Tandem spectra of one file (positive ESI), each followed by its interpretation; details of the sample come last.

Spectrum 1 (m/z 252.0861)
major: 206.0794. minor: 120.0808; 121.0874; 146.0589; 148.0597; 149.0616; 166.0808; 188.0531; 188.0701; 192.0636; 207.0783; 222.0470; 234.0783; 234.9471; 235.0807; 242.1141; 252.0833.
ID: Tentatively n-carboxyacetyl-d-phenylalanine, O=C(O)CC(=O)NC(Cc1ccccc1)C(=O)O (C12H13NO5, [M+H]+). Class: Carboxylic acids and derivatives. Elutes at 2.1 min.
Peak formulas, by exact mass: 206.0794 = C11H12NO3+ (CH2O2 lost); 192.0636 = C10H10NO3+ (C2H4O2 lost); 188.0701 = C11H10NO2+ (CH2O2 + H2O lost); 120.0808 = C8H10N+
Ranked candidates for C12H13NO5 [M+H]+: n-carboxyacetyl-d-phenylalanine, O=C(O)CC(=O)NC(Cc1ccccc1)C(=O)O: 0.69; something else: 0.31

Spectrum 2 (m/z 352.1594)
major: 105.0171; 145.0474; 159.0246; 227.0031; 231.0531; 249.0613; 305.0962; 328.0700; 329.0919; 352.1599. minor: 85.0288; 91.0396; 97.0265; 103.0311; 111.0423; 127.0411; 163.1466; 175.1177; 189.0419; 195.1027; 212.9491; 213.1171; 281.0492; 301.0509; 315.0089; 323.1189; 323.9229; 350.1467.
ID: Composition C14H26NO9+; not identified further. This scan alone may not settle the call. Some main peaks are unassigned, so the spectrum may be mixed. Elutes at 2.1 min.

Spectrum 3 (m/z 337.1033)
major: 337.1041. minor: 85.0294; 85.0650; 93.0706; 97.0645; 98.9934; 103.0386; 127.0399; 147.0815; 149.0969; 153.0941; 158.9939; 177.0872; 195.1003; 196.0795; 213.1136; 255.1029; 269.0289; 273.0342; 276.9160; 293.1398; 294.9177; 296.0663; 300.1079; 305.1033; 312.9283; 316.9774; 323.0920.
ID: Composition C18H18NaO5+; not identified further. Another ion of the same compound would help confirm this. Elutes at 2.1 min.

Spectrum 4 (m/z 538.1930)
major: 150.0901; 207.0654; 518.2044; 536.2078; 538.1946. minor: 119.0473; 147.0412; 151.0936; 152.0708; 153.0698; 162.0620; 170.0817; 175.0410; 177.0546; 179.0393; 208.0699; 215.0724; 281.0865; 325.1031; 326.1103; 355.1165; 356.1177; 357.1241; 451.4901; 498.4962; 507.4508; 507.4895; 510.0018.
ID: Best ion formula, uncertain: C25H32NO12+. Elutes at 2.1 min.
Peak formulas, by exact mass: 538.1946 = C25H32NO12+ precursor; 355.1165 = C20H19O6+; 326.1103 = C11H20NO10+; 281.0865 = C10H17O9+; 207.0654 = C11H11O4+; 177.0546 = C10H9O3+; 170.0817 = C8H12NO3+; 153.0698 = C12H9+; 152.0708 = C8H10NO2+; 150.0901 = C9H12NO+

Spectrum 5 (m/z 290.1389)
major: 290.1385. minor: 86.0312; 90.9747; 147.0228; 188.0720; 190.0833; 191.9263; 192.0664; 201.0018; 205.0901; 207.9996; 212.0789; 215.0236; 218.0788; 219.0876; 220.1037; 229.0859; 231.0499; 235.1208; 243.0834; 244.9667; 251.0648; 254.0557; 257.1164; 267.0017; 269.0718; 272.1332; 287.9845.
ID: Likely formula C16H19NO4 ([M+H]+, ion C16H20NO4+). Elutes at 2.2 min.

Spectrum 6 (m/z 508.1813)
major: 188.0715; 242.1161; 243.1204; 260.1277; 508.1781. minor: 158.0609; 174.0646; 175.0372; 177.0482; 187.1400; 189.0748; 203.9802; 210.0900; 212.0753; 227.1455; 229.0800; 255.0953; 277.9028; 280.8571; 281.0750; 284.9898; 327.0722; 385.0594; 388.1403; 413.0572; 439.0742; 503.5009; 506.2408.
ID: Likely formula C24H29NO11 ([M+H]+, ion C24H30NO11+). This scan alone may not settle the call. Elutes at 2.2 min.
Peak formulas, by exact mass: 508.1781 = C24H30NO11+ precursor; 388.1403 = C20H22NO7+; 327.0722 = C14H15O9+; 260.1277 = C15H18NO3+; 242.1161 = C15H16NO2+; 212.0753 = C6H14NO7+; 210.0900 = C14H12NO+; 188.0715 = C11H10NO2+; 175.0372 = C10H7O3+; 158.0609 = C10H8NO+

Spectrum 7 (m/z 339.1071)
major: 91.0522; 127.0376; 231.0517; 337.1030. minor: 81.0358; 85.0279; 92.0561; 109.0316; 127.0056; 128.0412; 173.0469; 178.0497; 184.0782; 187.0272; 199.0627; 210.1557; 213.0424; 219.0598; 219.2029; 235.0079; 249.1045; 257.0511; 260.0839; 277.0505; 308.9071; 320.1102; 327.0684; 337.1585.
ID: Best ion formula, uncertain: C16H19O8+. This scan alone may not settle the call. Some main peaks are unassigned, so the spectrum may be mixed. Elutes at 2.3 min.

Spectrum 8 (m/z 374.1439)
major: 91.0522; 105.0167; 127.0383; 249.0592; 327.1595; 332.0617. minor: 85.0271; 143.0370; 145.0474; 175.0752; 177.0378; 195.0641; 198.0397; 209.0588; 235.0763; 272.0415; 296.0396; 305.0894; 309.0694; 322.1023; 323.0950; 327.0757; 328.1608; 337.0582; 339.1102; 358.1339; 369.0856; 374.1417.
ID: Composition C16H24NO9+; not identified further. This scan alone may not settle the call. Some main peaks are unassigned, so the spectrum may be mixed. Elutes at 2.3 min.

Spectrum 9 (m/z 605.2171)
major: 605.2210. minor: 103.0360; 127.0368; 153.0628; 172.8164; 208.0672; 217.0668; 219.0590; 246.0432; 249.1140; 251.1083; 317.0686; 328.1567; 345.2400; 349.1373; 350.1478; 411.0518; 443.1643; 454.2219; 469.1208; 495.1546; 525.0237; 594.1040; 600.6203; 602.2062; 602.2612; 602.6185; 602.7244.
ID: Composition C28H38NaO13+; not identified further. This scan alone may not settle the call. Elutes at 2.3 min.

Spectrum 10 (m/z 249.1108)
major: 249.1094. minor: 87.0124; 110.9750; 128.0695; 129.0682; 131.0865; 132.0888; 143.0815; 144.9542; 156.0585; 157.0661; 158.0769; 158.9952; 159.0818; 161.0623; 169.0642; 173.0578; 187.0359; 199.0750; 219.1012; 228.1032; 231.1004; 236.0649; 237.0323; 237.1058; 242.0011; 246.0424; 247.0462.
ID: Best ion formula, uncertain: C14H17O4+. Elutes at 2.3 min.

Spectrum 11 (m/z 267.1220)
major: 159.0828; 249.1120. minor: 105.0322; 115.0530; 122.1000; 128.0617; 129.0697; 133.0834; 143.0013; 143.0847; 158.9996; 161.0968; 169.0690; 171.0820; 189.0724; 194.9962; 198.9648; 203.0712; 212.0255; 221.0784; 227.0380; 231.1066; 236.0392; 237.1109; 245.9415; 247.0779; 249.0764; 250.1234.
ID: Best ion formula, uncertain: C14H19O5+. Elutes at 2.3 min.
Peak formulas, by exact mass: 249.1120 = C14H17O4+ (H2O lost); 237.1109 = C13H17O4+ (CH2O lost); 203.0712 = C12H11O3+ (C2H8O2 lost); 161.0968 = C11H13O+; 143.0847 = C11H11+; 129.0697 = C10H9+; 115.0530 = C9H7+; 105.0322 = C7H5O+

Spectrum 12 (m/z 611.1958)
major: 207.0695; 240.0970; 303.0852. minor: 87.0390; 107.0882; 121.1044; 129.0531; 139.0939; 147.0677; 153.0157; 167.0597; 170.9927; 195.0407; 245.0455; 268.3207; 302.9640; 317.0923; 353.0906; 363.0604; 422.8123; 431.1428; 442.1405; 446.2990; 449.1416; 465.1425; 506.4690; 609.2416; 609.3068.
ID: Tentatively Hesperidin, COc1ccc(C2CC(=O)c3c(O)cc(OC4OC(COC5OC(C)C(O)C(O)C5O)C(O)C(O)C4O)cc3O2)cc1O or a related isomer (C28H34O15, [M+H]+). Elutes at 2.3 min.

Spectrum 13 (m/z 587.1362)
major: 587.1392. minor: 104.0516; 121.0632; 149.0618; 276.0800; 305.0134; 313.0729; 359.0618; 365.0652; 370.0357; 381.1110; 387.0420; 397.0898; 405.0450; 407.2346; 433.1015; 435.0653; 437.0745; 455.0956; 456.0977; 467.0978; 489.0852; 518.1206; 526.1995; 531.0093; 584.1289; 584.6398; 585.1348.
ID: Best ion formula, uncertain: C26H28NaO14+. Elutes at 2.4 min.
Peak formulas, by exact mass: 437.0745 = C19H17O12+; 435.0653 = C21H16NaO9+; 359.0618 = C14H15O11+; 121.0632 = C6H10NaO+

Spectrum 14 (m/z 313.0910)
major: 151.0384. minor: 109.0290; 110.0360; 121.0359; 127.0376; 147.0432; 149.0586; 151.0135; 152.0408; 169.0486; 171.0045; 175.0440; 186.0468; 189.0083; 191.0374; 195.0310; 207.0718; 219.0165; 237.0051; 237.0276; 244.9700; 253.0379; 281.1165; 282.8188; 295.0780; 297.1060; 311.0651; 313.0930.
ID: Likely formula C14H16O8 ([M+H]+, ion C14H17O8+). Elutes at 2.4 min.
Peak formulas, by exact mass: 313.0930 = C14H17O8+ precursor; 169.0486 = C8H9O4+; 151.0384 = C8H7O3+; 149.0586 = C9H9O2+; 147.0432 = C9H7O2+; 109.0290 = C6H5O2+

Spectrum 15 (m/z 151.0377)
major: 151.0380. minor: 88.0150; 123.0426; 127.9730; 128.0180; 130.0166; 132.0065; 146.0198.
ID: Best ion formula, uncertain: C8H7O3+. This scan alone may not settle the call. Elutes at 2.4 min.

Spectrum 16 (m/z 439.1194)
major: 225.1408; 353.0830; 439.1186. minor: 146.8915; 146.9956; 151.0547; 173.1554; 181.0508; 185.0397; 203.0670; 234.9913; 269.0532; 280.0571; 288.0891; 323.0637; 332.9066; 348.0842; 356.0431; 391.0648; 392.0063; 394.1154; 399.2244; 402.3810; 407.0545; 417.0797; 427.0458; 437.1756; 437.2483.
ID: Best ion formula, uncertain: C18H24NaO11+. This scan alone may not settle the call. Elutes at 2.4 min.

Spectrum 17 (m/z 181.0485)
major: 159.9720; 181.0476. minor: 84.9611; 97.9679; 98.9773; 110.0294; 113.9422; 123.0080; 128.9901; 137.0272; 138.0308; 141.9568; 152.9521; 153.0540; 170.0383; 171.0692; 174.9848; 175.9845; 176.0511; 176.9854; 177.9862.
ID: Best ion formula, uncertain: C9H9O4+. This scan alone may not settle the call. Elutes at 2.4 min.

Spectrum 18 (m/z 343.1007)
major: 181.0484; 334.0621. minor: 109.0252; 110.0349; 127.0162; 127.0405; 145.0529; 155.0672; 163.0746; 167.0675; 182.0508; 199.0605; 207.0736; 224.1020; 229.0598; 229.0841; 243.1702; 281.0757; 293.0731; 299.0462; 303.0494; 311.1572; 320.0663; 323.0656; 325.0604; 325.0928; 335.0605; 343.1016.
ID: Best ion formula, uncertain: C15H19O9+. Elutes at 2.4 min.
Peak formulas, by exact mass: 343.1016 = C15H19O9+ precursor; 325.0928 = C15H17O8+ (H2O lost); 229.0841 = C14H13O3+; 199.0605 = C9H11O5+; 181.0484 = C9H9O4+; 163.0746 = C10H11O2+

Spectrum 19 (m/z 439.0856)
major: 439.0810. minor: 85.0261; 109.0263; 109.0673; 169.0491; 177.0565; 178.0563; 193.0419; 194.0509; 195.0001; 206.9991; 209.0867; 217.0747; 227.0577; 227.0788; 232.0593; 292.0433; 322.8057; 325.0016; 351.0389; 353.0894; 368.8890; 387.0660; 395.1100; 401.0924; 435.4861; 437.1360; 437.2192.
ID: Composition C17H20NaO12+; not identified further. This scan alone may not settle the call. Elutes at 2.4 min.

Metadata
Source: Citrus sinensis
Acquired on: maXis 4G
Preparation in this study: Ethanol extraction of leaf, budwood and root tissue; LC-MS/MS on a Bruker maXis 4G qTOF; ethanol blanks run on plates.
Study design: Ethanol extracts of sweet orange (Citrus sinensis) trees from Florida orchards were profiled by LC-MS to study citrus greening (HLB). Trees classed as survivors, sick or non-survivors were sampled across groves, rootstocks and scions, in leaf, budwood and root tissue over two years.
Genotype: rootstock Swingle
Health: Sick
Setting: orchard grove
Disease rating: 3
Material: Budwood
Strain: Hamlin scion
Extract: ethanol
Dataset: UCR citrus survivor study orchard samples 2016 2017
